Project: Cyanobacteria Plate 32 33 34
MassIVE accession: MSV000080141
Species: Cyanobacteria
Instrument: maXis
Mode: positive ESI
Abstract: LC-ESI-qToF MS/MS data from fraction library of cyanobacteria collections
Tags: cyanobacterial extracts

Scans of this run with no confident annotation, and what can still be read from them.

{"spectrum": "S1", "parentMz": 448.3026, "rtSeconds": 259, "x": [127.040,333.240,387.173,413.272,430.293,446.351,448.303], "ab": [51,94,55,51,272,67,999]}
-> Tentative composition C26H42NO5+. This scan alone may not settle the call.
Peak formulas, by exact mass: 448.303: precursor; 430.293: C26H40NO4+ (loss of H2O); 127.040: C6H7O3+

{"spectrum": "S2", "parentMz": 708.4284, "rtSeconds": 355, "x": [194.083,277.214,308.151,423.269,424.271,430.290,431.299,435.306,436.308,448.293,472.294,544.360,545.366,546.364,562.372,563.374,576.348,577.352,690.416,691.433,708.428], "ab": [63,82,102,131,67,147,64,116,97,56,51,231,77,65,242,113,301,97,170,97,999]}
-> Neutral losses: H2O to 690.416, C6H10O4 to 562.372. No confident formula. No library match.

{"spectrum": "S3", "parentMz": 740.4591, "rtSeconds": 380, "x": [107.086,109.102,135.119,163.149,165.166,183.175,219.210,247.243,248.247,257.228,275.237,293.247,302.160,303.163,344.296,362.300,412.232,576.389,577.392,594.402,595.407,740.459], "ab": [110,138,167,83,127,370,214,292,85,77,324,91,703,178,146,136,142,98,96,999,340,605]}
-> Neutral losses: C6H10O4 to 594.402. Low-mass fragments fit 163.149 C12H19+, 109.102 C8H13+, 107.086 C8H11+. Ranked ion formulas (unconfirmed): C39H66NO12+ (88% of fragment height). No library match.

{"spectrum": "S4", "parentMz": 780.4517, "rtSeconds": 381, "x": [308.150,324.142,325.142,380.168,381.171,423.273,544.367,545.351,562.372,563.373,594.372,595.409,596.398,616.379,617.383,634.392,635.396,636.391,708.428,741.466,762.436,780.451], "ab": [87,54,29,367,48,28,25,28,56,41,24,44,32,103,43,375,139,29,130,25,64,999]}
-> Tentative composition C39H67NNaO13+. This scan alone may not settle the call.
Chance of each structure for C39H67NO13 [M+Na]+: CCCNC(=O)OCC1(O)OC(C2CC(C)C(C3(CO)CCC(C4(C)CCC5(CC(O)C(C)C(C(C)C(OC)C(C)C(=O)O)O5)O4)O3)O2)C(C)CC1C: 0.06; CCC1CC(C)C(=O)C=CC(CO)=CC(COC2OC(C)C(O)C(OC)C2OC)C(CC)OC(=O)CC(O)C(C)C1OC1OC(C)CC(N(C)C)C1O: 0.04; something else: 0.90
Peak formulas, by exact mass: 780.451: precursor; 762.436: C39H65NNaO12+ (loss of H2O); 634.392: C33H57NNaO9+ (loss of C6H10O4); 544.367: C25H54NO11+; 308.150: C16H22NO5+

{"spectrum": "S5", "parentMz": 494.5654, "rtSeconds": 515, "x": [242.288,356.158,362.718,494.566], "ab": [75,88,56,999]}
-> Tentative composition C34H72N+.

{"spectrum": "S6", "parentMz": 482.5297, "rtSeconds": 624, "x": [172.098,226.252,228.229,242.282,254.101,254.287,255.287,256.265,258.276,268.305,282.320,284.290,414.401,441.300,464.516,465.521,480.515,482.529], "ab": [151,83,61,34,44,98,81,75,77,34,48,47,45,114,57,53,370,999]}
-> Tentative composition C32H68NO+. This scan alone may not settle the call.

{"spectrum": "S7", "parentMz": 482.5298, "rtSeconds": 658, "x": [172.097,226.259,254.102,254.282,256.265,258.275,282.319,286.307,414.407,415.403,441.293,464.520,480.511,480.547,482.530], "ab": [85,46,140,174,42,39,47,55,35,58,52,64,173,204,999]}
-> Neutral losses: H2O to 464.520. Low-mass fragments fit 172.097 C8H14NO3+. No confident formula. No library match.
